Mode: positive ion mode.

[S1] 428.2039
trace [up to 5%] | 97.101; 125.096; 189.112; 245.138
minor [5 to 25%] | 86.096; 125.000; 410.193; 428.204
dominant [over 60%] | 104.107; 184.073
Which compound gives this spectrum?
Probably LPC 9:1;O2, C17H34NO9P, as [M+H]+. Observed at 155 s.
Peak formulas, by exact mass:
- 86.096: C5H12N+
- 104.107: C5H14NO+
- 125.000: C2H6O4P+
- 184.073: C5H15NO4P+
- 410.193: C17H33NO8P+ (H2O lost)
- 428.204: precursor

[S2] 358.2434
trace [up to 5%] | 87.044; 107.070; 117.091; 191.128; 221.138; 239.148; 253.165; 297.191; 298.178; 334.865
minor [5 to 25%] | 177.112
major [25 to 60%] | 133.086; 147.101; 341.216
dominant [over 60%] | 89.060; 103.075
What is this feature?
Likely COCCOCCOCCOCCOCCOCCOCCO (C15H32O8, [M+NH4]+). Likely class: Organooxygen compounds. Observed at 155 s.
Ranked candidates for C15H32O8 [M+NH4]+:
- COCCOCCOCCOCCOCCOCCOCCO: 0.76
- other: 0.24
Peak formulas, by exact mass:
- 89.060: C4H9O2+
- 103.075: C5H11O2+ from *CCOCCOC
- 133.086: C6H13O3+
- 147.101: C7H15O3+ from *CCOCCOCCOC
- 177.112: C8H17O4+ (C7H19NO4 lost)
- 341.216: C15H33O8+ (NH3 lost)

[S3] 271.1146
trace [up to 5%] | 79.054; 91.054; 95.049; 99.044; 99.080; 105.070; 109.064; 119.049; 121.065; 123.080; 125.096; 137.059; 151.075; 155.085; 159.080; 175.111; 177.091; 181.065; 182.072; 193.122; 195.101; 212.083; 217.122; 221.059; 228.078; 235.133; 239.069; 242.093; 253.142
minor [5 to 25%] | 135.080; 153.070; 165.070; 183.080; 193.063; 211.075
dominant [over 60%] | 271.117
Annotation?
By mass alone: 155.085 C12H11+, 121.065 C8H9O+, 109.064 C7H9O+, 105.070 C8H9+, 99.080 C6H11O+, 99.044 C5H7O2+, 95.049 C6H7O+, 91.054 C7H7+, 79.054 C6H7+. Commonly read as 91.054 (benzyl or tropylium), though other structures fit. Formula: undetermined. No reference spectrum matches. Observed at 157 s.

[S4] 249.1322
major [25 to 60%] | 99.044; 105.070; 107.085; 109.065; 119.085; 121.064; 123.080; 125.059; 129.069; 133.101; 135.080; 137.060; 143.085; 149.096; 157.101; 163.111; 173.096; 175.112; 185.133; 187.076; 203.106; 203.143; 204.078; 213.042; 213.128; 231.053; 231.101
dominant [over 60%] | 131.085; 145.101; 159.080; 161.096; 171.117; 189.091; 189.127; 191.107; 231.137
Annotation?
Ion formula probably C11H21O6+. This scan alone may not settle the call. Observed at 157 s.

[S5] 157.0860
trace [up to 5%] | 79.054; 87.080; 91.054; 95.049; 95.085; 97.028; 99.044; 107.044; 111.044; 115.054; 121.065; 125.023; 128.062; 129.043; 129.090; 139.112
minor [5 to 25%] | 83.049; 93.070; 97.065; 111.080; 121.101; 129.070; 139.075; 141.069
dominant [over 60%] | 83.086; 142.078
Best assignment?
C8H13O3+; most likely C8H12O3 as [M+H]+. No structure assigned. Observed at 158 s.
Peak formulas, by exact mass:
- 83.049: C5H7O+ (C3H6O2 lost)
- 83.086: C6H11+ (C2H2O3 lost)
- 93.070: C7H9+ (CH2O2 + H2O lost)
- 95.049: C6H7O+ (C2H6O2 lost)
- 97.065: C6H9O+ (C2H4O2 lost)
- 99.044: C5H7O2+ (C3H6O lost)
- 111.080: C7H11O+ (CH2O2 lost)
- 139.075: C8H11O2+ (H2O lost)

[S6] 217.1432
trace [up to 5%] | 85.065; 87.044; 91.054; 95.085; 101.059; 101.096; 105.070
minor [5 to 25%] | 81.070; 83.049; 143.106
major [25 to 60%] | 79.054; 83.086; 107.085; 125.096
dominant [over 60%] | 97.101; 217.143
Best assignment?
Tentatively the lipid MG 8:0;O (C11H22O5, [M+H-H2O]+). Observed at 158 s.
Peak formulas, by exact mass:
- 79.054: C6H7+ (C5H14O4 lost)
- 81.070: C6H9+ (C5H12O4 lost)
- 83.049: C5H7O+ (C6H14O3 lost)
- 83.086: C6H11+ (C5H10O4 lost)
- 97.101: C7H13+ (C4H8O4 lost)
- 107.085: C8H11+ (C3H10O4 lost)
- 143.106: C8H15O2+ (C3H6O2 lost)
- 217.143: precursor

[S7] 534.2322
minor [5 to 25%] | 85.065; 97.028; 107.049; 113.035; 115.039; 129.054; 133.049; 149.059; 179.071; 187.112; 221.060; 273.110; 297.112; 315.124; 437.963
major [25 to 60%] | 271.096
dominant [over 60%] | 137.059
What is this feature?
[M+NH4]+ of C27H32O10; a weak lead is COc1cc(C(O)C(CO)Oc2ccc(C(O)C(CO)c3ccc(O)c(OC)c3)cc2OC)ccc1O or something close to it. Likely class: Dibenzylbutane lignans. This scan alone may not settle the call. Observed at 159 s.
Ranked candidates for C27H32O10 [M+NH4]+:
- COc1cc(C(O)C(CO)Oc2ccc(C(O)C(CO)c3ccc(O)c(OC)c3)cc2OC)ccc1O: 0.40
- COc1cc(C(O)C(CO)Oc2ccc(C(O)C(CO)Oc3ccccc3OC)cc2OC)ccc1O: 0.05
- other: 0.55
Peak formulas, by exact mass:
- 85.065: C5H9O+
- 97.028: C5H5O2+
- 107.049: C7H7O+
- 115.039: C5H7O3+
- 129.054: C6H9O3+
- 133.049: C5H9O4+
- 137.059: C8H9O2+
- 149.059: C9H9O2+
- 187.112: C13H15O+
- 221.060: C15H9O2+
- 271.096: C16H15O4+
- 297.112: C18H17O4+

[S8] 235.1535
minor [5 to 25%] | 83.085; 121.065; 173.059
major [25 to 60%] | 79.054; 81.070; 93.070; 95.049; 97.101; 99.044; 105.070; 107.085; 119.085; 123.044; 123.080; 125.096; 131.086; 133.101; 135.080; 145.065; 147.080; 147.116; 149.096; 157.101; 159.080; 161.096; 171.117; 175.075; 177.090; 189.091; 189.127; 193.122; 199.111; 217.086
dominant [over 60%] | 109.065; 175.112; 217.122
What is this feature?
The ion is C11H23O5+. This scan alone may not settle the call. Observed at 159 s.
Peak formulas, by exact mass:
- 79.054: C6H7+ (C5H16O5 lost)
- 81.070: C6H9+ (C5H14O5 lost)
- 83.085: C6H11+ (C5H12O5 lost)
- 93.070: C7H9+ (C4H14O5 lost)
- 95.049: C6H7O+ (C5H16O4 lost)
- 97.101: C7H13+ (C4H10O5 lost)
- 99.044: C5H7O2+ (C6H16O3 lost)
- 105.070: C8H9+ (C3H14O5 lost)
- 107.085: C8H11+ (C3H12O5 lost)
- 109.065: C7H9O+ (C4H14O4 lost)
- 119.085: C9H11+ (C2H12O5 lost)
- 121.065: C8H9O+ (C3H14O4 lost)
- 123.044: C7H7O2+ (C4H16O3 lost)
- 123.080: C8H11O+ (C3H12O4 lost)
- 131.086: C10H11+ (CH12O5 lost)
- 133.101: C10H13+ (CH10O5 lost)
- 147.080: C10H11O+ (CH12O4 lost)
- 149.096: C10H13O+ (CH10O4 lost)

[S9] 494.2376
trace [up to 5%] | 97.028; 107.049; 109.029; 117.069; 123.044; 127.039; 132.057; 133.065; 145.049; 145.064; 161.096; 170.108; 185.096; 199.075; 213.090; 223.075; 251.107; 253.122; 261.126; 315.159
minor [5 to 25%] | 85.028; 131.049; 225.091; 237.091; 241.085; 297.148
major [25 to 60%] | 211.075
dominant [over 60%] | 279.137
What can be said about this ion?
C25H36NO9+; most likely C25H32O9 as [M+NH4]+. No structure assigned. Some main peaks are unassigned, so the spectrum may be mixed. Observed at 163 s.

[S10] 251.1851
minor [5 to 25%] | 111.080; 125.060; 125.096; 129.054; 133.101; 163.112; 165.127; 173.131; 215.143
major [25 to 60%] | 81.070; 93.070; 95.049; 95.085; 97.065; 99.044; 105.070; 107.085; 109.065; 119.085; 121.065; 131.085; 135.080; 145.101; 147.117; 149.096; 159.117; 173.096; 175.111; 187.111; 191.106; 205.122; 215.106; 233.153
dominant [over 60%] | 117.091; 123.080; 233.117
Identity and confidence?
C12H27O5+; most likely C12H26O5 as [M+H]+. No structure assigned. Likely class: Organooxygen compounds. This scan alone may not settle the call. Observed at 168 s.
Ranked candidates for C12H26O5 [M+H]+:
- 2,2'-(Oxydimethanediyl)bis(2-ethylpropane-1,3-diol), CCC(CO)(CO)COCC(CC)(CO)CO: 0.06
- CCC(CO)(COCC(C)O)COCC(C)O (in silico): 0.05
- other: 0.89
Peak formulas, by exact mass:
- 81.070: C6H9+ (C6H18O5 lost)
- 93.070: C7H9+ (C5H18O5 lost)
- 95.049: C6H7O+ (C6H20O4 lost)
- 95.085: C7H11+ (C5H16O5 lost)
- 97.065: C6H9O+ (C6H18O4 lost)
- 99.044: C5H7O2+ (C7H20O3 lost)
- 105.070: C8H9+ (C4H18O5 lost)
- 107.085: C8H11+ (C4H16O5 lost)
- 109.065: C7H9O+ (C5H18O4 lost)
- 111.080: C7H11O+ (C5H16O4 lost)
- 117.091: C6H13O2+ (C6H14O3 lost)
- 119.085: C9H11+ (C3H16O5 lost)
- 121.065: C8H9O+ (C4H18O4 lost)
- 123.080: C8H11O+ (C4H16O4 lost)
- 125.060: C7H9O2+ (C5H18O3 lost)
- 129.054: C6H9O3+ (C6H18O2 lost)
- 131.085: C10H11+ (C2H16O5 lost)
- 133.101: C10H13+ (C2H14O5 lost)
- 147.117: C11H15+ (CH12O5 lost)
- 149.096: C10H13O+ (C2H14O4 lost)
- 163.112: C11H15O+ (CH12O4 lost)
- 165.127: C11H17O+ (CH10O4 lost)

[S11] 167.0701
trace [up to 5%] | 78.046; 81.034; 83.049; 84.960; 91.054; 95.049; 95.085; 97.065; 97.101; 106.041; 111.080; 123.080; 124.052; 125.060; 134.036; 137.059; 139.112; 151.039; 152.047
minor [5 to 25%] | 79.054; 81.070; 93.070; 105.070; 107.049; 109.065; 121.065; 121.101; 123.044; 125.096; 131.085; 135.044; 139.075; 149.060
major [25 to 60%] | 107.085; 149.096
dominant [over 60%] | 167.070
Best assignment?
C9H11O3+; most likely C9H10O3 as [M+H]+. No structure assigned. Observed at 169 s.
Peak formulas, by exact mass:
- 79.054: C6H7+ (C3H4O3 lost)
- 81.034: C5H5O+ (C4H6O2 lost)
- 81.070: C6H9+ (C3H2O3 lost)
- 83.049: C5H7O+ (C4H4O2 lost)
- 91.054: C7H7+ (C2H4O3 lost)
- 93.070: C7H9+ (C2H2O3 lost)
- 95.049: C6H7O+ (C3H4O2 lost)
- 95.085: C7H11+ (C2O3 lost)
- 97.065: C6H9O+ (C3H2O2 lost)
- 105.070: C8H9+ (CH2O3 lost)
- 107.049: C7H7O+ (C2H4O2 lost)
- 109.065: C7H9O+ (C2H2O2 lost)
- 111.080: C7H11O+ (C2O2 lost)
- 121.065: C8H9O+ (CH2O2 lost)
- 123.044: C7H7O2+ (C2H4O lost)
- 123.080: C8H11O+ (CO2 lost)
- 125.060: C7H9O2+ (C2H2O lost)
- 135.044: C8H7O2+ (CH4O lost)
- 139.075: C8H11O2+ (CO lost)
- 149.060: C9H9O2+ (H2O lost)
- 167.070: precursor

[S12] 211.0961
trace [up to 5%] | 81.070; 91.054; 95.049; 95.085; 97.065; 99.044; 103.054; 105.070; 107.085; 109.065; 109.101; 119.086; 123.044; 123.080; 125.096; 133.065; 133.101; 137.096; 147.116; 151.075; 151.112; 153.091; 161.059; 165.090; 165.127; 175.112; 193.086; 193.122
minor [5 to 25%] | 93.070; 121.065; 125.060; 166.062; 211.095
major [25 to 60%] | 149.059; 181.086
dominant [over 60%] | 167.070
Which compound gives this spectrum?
The ion is C11H15O4+. This scan alone may not settle the call. Observed at 171 s.
Peak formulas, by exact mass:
- 91.054: C7H7+ (C4H8O4 lost)
- 93.070: C7H9+ (C4H6O4 lost)
- 105.070: C8H9+ (C3H6O4 lost)
- 121.065: C8H9O+ (C3H6O3 lost)
- 125.060: C7H9O2+ (C4H6O2 lost)
- 149.059: C9H9O2+ (C2H6O2 lost)
- 161.059: C10H9O2+ (CH6O2 lost)
- 167.070: C9H11O3+ (C2H4O lost)
- 181.086: C10H13O3+ (CH2O lost)
- 211.095: precursor

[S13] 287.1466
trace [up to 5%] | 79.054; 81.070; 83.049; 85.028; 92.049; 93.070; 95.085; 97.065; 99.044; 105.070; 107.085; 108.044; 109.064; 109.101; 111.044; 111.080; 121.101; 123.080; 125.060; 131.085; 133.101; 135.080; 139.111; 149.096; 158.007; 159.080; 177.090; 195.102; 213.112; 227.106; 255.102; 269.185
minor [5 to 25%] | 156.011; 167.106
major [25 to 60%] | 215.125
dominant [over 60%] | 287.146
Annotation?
Ion formula probably C12H24NaO6+. Observed at 172 s.
Ranked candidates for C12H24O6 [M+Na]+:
- 3-[2-[2-(2-propoxyethoxy)ethoxy]ethoxy]propanoic acid, CCCOCCOCCOCCOCCC(=O)O: 0.28
- other: 0.72
Peak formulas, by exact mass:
- 79.054: C6H7+
- 93.070: C7H9+ (C5H15NaO6 lost)
- 95.085: C7H11+ (C5H13NaO6 lost)
- 97.065: C6H9O+ (C6H15NaO5 lost)
- 107.085: C8H11+ (C4H13NaO6 lost)
- 111.044: C6H7O2+ (C6H17NaO4 lost)
- 121.101: C9H13+ (C3H11NaO6 lost)
- 131.085: C10H11+ (C2H13NaO6 lost)
- 139.111: C9H15O+ (C3H9NaO5 lost)
- 149.096: C10H13O+ (C2H11NaO5 lost)
- 167.106: C10H15O2+ (C2H9NaO4 lost)
- 177.090: C11H13O2+ (CH11NaO4 lost)
- 195.102: C11H15O3+ (CH9NaO3 lost)
- 213.112: C11H17O4+ (CH7NaO2 lost)
- 215.125: C9H20NaO4+ (C3H4O2 lost)
- 287.146: precursor

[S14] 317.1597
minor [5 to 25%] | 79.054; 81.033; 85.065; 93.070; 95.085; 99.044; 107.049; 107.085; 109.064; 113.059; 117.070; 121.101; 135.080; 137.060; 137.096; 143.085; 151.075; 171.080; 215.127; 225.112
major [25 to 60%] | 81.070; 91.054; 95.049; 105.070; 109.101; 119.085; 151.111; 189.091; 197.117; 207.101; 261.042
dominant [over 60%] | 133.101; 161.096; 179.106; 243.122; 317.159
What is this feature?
Ion formula probably C15H25O7+. Observed at 173 s.
Peak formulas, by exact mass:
- 79.054: C6H7+
- 81.033: C5H5O+
- 81.070: C6H9+
- 85.065: C5H9O+
- 91.054: C7H7+
- 93.070: C7H9+
- 95.049: C6H7O+
- 95.085: C7H11+
- 99.044: C5H7O2+
- 105.070: C8H9+
- 107.049: C7H7O+
- 107.085: C8H11+
- 109.064: C7H9O+
- 109.101: C8H13+
- 113.059: C6H9O2+
- 117.070: C9H9+
- 119.085: C9H11+ (C6H14O7 lost)
- 121.101: C9H13+ (C6H12O7 lost)
- 133.101: C10H13+ (C5H12O7 lost)
- 137.060: C8H9O2+ (C7H16O5 lost)
- 137.096: C9H13O+ (C6H12O6 lost)
- 143.085: C11H11+ (C4H14O7 lost)
- 151.075: C9H11O2+ (C6H14O5 lost)
- 151.111: C10H15O+ (C5H10O6 lost)
- 161.096: C11H13O+ (C4H12O6 lost)
- 171.080: C12H11O+ (C3H14O6 lost)
- 179.106: C11H15O2+ (C4H10O5 lost)
- 189.091: C12H13O2+ (C3H12O5 lost)
- 197.117: C11H17O3+ (C4H8O4 lost)
- 207.101: C12H15O3+ (C3H10O4 lost)
- 215.127: C11H19O4+ (C4H6O3 lost)
- 225.112: C12H17O4+ (C3H8O3 lost)
- 243.122: C12H19O5+ (C3H6O2 lost)
- 317.159: precursor

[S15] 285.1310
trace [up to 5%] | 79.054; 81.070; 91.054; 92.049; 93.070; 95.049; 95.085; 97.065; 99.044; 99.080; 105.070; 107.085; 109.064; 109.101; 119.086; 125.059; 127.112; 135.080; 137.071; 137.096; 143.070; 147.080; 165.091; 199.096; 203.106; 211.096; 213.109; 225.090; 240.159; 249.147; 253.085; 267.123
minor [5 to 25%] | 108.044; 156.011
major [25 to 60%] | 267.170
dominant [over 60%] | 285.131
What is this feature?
By mass alone: 125.059 C7H9O2+, 119.086 C9H11+, 108.044 C6H6NO+, 99.044 C5H7O2+, 95.085 C7H11+, 92.049 C6H6N+, 81.070 C6H9+. Formula: undetermined. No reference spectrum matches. Observed at 174 s.

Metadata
Source given for the study: Homo sapiens
Instrument: Q Exactive
Sample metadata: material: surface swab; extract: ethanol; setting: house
Project: Homechem LCMS data
